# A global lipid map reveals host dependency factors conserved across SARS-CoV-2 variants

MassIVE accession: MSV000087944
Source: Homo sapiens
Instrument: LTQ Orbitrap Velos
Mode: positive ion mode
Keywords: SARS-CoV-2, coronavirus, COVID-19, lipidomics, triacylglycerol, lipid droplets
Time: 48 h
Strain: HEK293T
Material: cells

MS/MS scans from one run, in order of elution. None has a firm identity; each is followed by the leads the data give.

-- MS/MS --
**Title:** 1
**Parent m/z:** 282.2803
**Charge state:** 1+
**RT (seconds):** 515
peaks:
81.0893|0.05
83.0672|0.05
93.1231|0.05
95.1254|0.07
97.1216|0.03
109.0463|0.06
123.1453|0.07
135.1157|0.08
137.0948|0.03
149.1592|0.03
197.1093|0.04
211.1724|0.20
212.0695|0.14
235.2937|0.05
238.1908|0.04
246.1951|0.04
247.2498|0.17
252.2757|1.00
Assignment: Ion formula probably C18H36NO+. Some main peaks are unassigned, so the spectrum may be mixed.

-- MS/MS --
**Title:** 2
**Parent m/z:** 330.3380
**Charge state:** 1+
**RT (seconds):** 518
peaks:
106.1325|0.05
135.1799|0.02
254.1671|0.02
263.2379|0.02
268.3017|1.00 [C18H38N+]
269.2914|0.54
313.2727|0.02
Assignment: Ion formula probably C20H44NO2+. A better scan would help confirm this. Confidence 0.86.
Possible structures for C20H40O2 [M+NH4]+ (probability): eicosanoate, CCCCCCCCCCCCCCCCCCCC(=O)O: 30%; something else: 70%

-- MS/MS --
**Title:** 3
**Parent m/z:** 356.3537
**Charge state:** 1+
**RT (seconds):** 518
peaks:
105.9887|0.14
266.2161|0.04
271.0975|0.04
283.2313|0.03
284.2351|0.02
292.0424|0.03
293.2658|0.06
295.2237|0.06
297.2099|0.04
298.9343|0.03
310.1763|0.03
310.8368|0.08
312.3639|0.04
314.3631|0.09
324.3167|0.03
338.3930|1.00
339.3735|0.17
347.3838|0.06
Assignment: Ion formula probably C22H46NO2+. Some main peaks are unassigned, so the spectrum may be mixed.
